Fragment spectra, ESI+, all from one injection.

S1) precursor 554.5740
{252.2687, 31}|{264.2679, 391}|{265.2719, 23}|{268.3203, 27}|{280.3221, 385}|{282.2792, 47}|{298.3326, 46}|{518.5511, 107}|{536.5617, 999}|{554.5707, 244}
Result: Neutral losses: H2O to 536.5617, 2 H2O to 518.5511. Formula: undetermined. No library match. tR 6.8 min.

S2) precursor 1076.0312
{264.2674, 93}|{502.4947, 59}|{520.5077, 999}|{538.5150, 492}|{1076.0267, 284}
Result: The ion is C68H135N2O6+. Much of the strong signal is not assigned to this ion. tR 6.8 min.

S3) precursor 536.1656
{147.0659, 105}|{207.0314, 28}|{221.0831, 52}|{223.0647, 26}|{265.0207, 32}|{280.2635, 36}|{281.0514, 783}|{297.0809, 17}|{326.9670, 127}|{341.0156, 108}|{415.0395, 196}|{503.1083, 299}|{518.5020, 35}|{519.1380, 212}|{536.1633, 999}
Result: Likely siloxane background ion. tR 6.9 min.

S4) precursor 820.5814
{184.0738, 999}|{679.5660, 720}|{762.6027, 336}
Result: Tentative composition C47H83NO8P+. tR 7.0 min.
Fragment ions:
- m/z 184.0738 C5H15NO4P+
- m/z 679.5660 C45H75O4+

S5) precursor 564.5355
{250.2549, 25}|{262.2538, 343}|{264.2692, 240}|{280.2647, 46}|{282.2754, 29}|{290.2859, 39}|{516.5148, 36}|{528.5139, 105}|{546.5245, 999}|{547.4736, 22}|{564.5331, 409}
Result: Tentatively the lipid Cer 36:2;O2 (C36H69NO3, [M+H]+). tR 7.0 min.
Fragment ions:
- m/z 262.2538 C18H32N+
- m/z 264.2692 C18H34N+
- m/z 280.2647 C18H34NO+
- m/z 528.5139 C36H66NO+ (loss of 2 H2O)
- m/z 546.5245 C36H68NO2+ (loss of H2O)
- m/z 564.5331 C36H70NO3+ (precursor)

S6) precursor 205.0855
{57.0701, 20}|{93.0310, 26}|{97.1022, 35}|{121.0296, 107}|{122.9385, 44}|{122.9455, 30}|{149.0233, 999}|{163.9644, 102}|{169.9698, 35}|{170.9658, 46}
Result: [M+H-H2O]+ of C12H14O4; probably Monobutyl phthalate, CCCCOC(=O)c1ccccc1C(=O)O or a near isomer. tR 7.0 min.
Candidates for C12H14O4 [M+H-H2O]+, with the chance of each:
- Monobutyl phthalate, CCCCOC(=O)c1ccccc1C(=O)O: 39%
- not listed: 61%
Fragment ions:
- m/z 149.0233 C8H5O3+ (loss of C4H8)

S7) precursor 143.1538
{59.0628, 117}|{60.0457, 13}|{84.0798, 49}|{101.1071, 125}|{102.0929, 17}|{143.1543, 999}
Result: Ion C8H19N2+, likely [M+H]+ of C8H18N2; structure open. tR 7.1 min.
Candidates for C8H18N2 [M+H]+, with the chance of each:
- N,N'-di(propan-2-yl)ethene-1,2-diamine, CC(C)NC=CNC(C)C: 6%
- N,N'-di(propan-2-yl)ethanimidamide, CC(=NC(C)C)NC(C)C: 6%
- not listed: 88%
Fragment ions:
- m/z 84.0798 C5H10N+ (loss of C3H9N)
- m/z 101.1071 C5H13N2+ (loss of C3H6)
- m/z 143.1543 C8H19N2+ (precursor)

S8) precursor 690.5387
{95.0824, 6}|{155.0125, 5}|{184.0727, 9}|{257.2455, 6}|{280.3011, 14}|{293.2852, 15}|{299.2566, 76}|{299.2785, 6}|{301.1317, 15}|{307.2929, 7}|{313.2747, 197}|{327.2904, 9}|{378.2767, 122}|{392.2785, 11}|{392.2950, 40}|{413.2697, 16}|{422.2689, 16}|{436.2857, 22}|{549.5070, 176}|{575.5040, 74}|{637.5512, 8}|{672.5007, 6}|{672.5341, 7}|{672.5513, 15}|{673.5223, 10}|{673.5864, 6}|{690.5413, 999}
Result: Ion C38H77NO7P+, likely [M+H]+ of C38H76NO7P; structure open. This scan alone may not settle the call. tR 7.3 min.
Fragment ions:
- m/z 184.0727 C5H15NO4P+
- m/z 280.3011 C19H38N+
- m/z 293.2852 C20H37O+
- m/z 299.2566 C18H35O3+
- m/z 313.2747 C19H37O3+
- m/z 327.2904 C20H39O3+
- m/z 575.5040 C37H67O4+
- m/z 690.5413 C38H77NO7P+ (precursor)

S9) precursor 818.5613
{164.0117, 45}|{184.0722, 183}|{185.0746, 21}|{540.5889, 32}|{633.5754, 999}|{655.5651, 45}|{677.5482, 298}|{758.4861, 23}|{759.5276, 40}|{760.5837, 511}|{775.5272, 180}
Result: Tentative composition C45H82NNaO8P+. This scan alone may not settle the call. tR 7.4 min.
Fragment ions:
- m/z 775.5272 C43H77NaO8P+ (loss of C2H5N)

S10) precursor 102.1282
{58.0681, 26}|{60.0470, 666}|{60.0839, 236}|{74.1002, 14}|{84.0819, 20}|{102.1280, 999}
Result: Tentative composition C6H16N+. tR 7.4 min.

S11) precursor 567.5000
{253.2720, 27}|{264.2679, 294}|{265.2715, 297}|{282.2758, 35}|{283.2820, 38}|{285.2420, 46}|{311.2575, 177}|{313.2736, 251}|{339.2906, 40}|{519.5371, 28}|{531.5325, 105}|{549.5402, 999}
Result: The ion is C35H67O5+. Much of the strong signal is not assigned to this ion. tR 7.4 min.

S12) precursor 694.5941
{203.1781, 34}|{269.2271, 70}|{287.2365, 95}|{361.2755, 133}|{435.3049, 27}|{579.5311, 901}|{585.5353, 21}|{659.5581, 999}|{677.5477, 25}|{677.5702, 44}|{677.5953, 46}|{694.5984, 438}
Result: Tentative composition C42H80NO6+. tR 7.5 min.
Fragment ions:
- m/z 269.2271 C20H29+
- m/z 287.2365 C20H31O+
- m/z 579.5311 C37H71O4+
- m/z 659.5581 C42H75O5+ (loss of H2O + NH3)
- m/z 677.5702 C42H77O6+ (loss of NH3)
- m/z 694.5984 C42H80NO6+ (precursor)

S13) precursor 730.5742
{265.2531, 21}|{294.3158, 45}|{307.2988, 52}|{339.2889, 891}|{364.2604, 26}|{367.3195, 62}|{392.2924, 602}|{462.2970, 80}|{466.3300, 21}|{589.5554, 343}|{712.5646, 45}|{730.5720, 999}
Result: Tentatively the lipid PE O-36:2 (C41H80NO7P, [M+H]+). tR 7.6 min.
Fragment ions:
- m/z 294.3158 C20H40N+
- m/z 307.2988 C21H39O+
- m/z 339.2889 C21H39O3+
- m/z 367.3195 C23H43O3+
- m/z 462.2970 C23H45NO6P+
- m/z 589.5554 C39H73O3+
- m/z 712.5646 C41H79NO6P+ (loss of H2O)
- m/z 730.5720 C41H81NO7P+ (precursor)

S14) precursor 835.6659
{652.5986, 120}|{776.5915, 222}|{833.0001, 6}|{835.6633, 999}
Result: Likely the lipid SM 42:2;O2 (C47H93N2O6P, [M+Na]+). tR 7.6 min.
Fragment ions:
- m/z 776.5915 C44H84NNaO6P+ (loss of C3H9N)
- m/z 835.6633 C47H93N2NaO6P+ (precursor)

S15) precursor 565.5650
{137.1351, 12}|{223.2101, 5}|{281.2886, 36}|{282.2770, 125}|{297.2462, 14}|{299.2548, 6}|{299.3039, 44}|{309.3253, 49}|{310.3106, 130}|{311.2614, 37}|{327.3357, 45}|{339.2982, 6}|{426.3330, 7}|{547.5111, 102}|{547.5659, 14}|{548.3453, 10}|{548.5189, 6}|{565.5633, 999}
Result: Tentative composition C36H73N2O2+. tR 7.7 min.

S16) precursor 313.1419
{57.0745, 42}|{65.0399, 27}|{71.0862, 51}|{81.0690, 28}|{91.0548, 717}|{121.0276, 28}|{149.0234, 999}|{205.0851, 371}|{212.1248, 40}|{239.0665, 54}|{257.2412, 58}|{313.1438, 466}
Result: [M+H]+ of C19H20O4; probably Benzyl butyl phthalate, CCCCOC(=O)c1ccccc1C(=O)OCc1ccccc1 or a near isomer. Class: Benzene and substituted derivatives. tR 7.8 min.
Candidates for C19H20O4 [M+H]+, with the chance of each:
- Benzyl butyl phthalate, CCCCOC(=O)c1ccccc1C(=O)OCc1ccccc1: 45%
- not listed: 55%
Fragment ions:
- m/z 71.0862 C5H11+
- m/z 91.0548 C7H7+
- m/z 149.0234 C8H5O3+
- m/z 205.0851 C12H13O3+
- m/z 313.1438 C19H21O4+ (precursor)

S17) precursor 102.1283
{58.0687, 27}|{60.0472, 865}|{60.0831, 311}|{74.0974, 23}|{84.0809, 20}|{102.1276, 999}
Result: Tentative composition C6H16N+. Much of the strong signal is not assigned to this ion. tR 7.8 min.

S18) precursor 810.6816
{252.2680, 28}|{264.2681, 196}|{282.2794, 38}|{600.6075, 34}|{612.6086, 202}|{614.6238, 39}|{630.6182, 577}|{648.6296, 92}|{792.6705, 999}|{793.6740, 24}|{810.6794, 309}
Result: Tentatively the lipid HexCer 42:2;O2 (C48H91NO8, [M+H]+). tR 7.9 min.
Fragment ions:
- m/z 264.2681 C18H34N+
- m/z 612.6086 C42H78NO+
- m/z 630.6182 C42H80NO2+
- m/z 648.6296 C42H82NO3+
- m/z 792.6705 C48H90NO7+ (loss of H2O)
- m/z 810.6794 C48H92NO8+ (precursor)

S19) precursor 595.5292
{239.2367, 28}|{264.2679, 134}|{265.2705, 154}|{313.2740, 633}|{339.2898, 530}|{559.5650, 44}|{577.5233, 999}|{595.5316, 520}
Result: The ion is C37H71O5+. This scan alone may not settle the call. tR 7.9 min.

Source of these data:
Sample origin: Mus musculus
Treatment: adipocyte conditioned medium, palmitate + oleate
Material: macrophages
Method: QTOF positive mode
Genotype: wild type
Dataset: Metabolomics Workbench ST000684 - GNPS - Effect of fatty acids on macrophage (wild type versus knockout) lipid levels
